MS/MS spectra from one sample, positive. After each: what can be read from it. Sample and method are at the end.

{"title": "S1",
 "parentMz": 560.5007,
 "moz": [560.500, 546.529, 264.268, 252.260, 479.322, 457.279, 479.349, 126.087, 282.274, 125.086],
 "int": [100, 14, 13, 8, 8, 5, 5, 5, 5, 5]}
Ion formula probably C36H66NO3+. A better scan would help confirm this. Retention time: 9.9 min.

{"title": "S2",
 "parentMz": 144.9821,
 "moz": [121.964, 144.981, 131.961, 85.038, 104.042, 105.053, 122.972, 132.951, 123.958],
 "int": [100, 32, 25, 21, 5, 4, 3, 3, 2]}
Reads as inorganic or metal-containing ion. Retention time: 9.6 min.

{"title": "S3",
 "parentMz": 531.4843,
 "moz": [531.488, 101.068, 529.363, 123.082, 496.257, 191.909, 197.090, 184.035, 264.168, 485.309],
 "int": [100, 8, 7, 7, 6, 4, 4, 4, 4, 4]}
The ion is C32H64N2NaO2+. Another ion of the same compound would help confirm this. Retention time: 9.7 min.

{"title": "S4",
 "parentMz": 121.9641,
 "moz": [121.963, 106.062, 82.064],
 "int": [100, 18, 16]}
Reads as inorganic or metal-containing ion. A better scan would help confirm this. Retention time: 9.9 min.

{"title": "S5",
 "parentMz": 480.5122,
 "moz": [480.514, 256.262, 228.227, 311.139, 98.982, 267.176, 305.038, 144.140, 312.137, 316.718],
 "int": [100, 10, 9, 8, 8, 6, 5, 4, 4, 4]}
Ion formula probably C32H66NO+. A better scan would help confirm this. Retention time: 9.6 min.

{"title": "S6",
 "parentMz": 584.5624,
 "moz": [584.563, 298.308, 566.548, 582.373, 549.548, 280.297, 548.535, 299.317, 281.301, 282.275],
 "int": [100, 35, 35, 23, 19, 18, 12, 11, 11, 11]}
Ion formula probably C36H74NO4+. Retention time: 9.9 min.

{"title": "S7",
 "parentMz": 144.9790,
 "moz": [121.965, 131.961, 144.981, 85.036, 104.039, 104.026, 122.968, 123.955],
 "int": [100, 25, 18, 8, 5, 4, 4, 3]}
Reads as inorganic or metal-containing ion. Retention time: 9.7 min.

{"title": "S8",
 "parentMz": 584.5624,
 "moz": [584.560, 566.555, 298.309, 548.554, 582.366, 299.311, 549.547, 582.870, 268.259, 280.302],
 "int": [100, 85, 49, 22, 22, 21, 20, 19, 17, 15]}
Ion formula probably C36H74NO4+. Retention time: 9.9 min.

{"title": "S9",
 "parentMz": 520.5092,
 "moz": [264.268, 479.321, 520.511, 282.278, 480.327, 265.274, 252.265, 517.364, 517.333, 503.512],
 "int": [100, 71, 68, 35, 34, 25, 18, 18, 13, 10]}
The ion is C34H66NO2+. Retention time: 9.9 min.

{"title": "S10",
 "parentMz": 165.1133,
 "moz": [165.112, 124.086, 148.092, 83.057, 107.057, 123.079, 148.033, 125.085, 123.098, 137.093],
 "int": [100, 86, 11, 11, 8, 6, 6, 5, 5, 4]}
Ion formula probably C8H13N4+. A better scan would help confirm this. Retention time: 9.8 min.
Annotated peaks: 124.086: C6H10N3+; 165.112: precursor

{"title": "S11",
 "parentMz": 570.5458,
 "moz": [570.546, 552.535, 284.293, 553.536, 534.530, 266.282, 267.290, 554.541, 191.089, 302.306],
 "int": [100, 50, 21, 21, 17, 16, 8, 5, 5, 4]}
Likely formula C35H71NO4 ([M+H]+, ion C35H72NO4+). A better scan would help confirm this. Retention time: 9.6 min.
Annotated peaks: 284.293: C18H38NO+; 302.306: C18H40NO2+; 552.535: C35H70NO3+; 570.546: precursor

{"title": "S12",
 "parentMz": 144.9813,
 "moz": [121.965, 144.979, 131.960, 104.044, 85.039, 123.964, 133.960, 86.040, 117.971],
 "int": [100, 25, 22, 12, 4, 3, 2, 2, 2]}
Ion formula probably C2H7ClO3P+. A better scan would help confirm this. Some main peaks are unassigned, so the spectrum may be mixed. Retention time: 9.8 min.

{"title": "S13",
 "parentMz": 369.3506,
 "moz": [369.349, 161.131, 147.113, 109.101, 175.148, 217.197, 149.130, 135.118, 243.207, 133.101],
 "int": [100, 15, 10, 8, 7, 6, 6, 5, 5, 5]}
The ion is C27H45+. Retention time: 9.7 min.

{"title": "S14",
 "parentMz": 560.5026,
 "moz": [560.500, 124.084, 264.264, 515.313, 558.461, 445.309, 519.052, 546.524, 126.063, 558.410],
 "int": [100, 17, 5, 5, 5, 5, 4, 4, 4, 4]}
The ion is C36H66NO3+. A better scan would help confirm this. Retention time: 9.9 min.

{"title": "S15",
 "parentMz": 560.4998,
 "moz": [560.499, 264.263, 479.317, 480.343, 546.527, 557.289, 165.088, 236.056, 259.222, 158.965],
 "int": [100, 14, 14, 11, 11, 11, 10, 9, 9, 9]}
Ion formula probably C36H66NO3+. A better scan would help confirm this. Retention time: 9.9 min.

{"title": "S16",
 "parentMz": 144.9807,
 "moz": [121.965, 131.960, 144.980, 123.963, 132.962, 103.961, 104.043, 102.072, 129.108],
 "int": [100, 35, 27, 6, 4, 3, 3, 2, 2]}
Reads as inorganic or metal-containing ion. Retention time: 9.8 min.

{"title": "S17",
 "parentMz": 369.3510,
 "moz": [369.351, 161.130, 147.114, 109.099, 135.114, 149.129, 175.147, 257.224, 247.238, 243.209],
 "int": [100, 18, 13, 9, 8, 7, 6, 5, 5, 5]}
The ion is C27H45+. A better scan would help confirm this. Retention time: 9.7 min.

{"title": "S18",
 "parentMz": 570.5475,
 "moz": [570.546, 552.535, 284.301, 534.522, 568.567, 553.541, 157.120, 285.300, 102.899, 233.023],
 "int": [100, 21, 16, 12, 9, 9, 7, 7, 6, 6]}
Likely formula C35H71NO4 ([M+H]+, ion C35H72NO4+). Retention time: 9.6 min.

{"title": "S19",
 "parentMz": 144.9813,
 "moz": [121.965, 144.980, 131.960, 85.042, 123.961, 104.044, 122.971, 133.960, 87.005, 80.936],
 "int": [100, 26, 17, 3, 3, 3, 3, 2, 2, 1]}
Reads as inorganic or metal-containing ion. Retention time: 9.8 min.

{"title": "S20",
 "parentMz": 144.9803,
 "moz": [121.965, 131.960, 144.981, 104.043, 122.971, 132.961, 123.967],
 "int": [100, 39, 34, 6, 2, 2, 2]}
Reads as inorganic or metal-containing ion. Retention time: 9.9 min.

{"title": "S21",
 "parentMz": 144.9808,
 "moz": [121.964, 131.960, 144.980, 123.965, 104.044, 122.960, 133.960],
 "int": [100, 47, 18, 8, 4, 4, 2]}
Reads as inorganic or metal-containing ion. Retention time: 9.7 min.

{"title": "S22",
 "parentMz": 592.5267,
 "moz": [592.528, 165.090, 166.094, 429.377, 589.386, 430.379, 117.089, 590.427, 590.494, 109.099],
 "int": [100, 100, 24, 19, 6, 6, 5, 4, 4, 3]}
A weak lead: Cer 35:0;O3, C35H71NO4, [M+Na]+. Another ion of the same compound would help confirm this. Retention time: 9.7 min.
Annotated peaks: 165.090: C10H13O2+; 592.528: precursor

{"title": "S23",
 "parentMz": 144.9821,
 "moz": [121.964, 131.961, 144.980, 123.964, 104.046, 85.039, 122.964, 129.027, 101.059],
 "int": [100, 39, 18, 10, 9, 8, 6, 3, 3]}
Ion formula probably C5H2N2NaS+. A better scan would help confirm this. Some main peaks are unassigned, so the spectrum may be mixed. Retention time: 9.6 min.

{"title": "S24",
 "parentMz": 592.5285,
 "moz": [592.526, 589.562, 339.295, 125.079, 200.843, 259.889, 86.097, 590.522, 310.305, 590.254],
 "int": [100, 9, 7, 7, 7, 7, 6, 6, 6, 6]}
Ion formula probably C37H70NO4+. A better scan would help confirm this. Retention time: 9.6 min.

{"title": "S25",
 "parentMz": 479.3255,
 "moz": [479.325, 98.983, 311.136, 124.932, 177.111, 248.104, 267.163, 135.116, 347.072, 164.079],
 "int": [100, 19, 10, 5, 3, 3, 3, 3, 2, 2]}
Fragments with one fitting formula: 135.116 C10H15+. No confident formula. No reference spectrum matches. Retention time: 9.7 min.

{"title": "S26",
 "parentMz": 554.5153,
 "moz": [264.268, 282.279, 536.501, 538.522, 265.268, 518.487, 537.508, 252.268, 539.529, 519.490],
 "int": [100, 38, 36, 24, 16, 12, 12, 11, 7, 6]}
Probably Cer 34:1;O3, C34H67NO4, as [M+H]+. Retention time: 9.5 min.
Annotated peaks: 252.268: C17H34N+; 264.268: C18H34N+; 282.279: C18H36NO+; 536.501: C34H66NO3+

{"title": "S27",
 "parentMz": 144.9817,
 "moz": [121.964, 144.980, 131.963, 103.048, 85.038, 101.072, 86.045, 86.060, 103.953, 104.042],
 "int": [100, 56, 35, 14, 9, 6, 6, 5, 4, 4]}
Ion formula probably C2H7ClO3P+. A better scan would help confirm this. Some main peaks are unassigned, so the spectrum may be mixed. Retention time: 9.6 min.

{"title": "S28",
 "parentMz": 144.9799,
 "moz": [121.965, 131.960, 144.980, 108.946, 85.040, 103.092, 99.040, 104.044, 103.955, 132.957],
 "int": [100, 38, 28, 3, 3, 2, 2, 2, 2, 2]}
Reads as inorganic or metal-containing ion. Retention time: 9.9 min.

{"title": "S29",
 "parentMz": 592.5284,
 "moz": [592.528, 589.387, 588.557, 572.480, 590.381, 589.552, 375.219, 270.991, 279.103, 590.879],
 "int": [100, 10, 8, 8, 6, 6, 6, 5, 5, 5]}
Ion formula probably C37H70NO4+. A better scan would help confirm this. Retention time: 9.6 min.

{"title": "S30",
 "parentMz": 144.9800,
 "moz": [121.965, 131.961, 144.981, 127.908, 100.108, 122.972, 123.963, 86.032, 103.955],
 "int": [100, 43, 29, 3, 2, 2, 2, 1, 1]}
Reads as inorganic or metal-containing ion. Retention time: 9.9 min.

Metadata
Organism or sample type: Homo sapiens
MS platform: maXis impact HD
Preparation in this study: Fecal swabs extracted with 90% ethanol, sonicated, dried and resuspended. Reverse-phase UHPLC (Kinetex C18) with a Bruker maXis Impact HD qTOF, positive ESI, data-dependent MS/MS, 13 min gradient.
Extract: 90% ethanol-water
Material: stool (fecal swab)
Method: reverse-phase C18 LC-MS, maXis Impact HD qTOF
Study: American Gut Phase 1 - Metabolomics
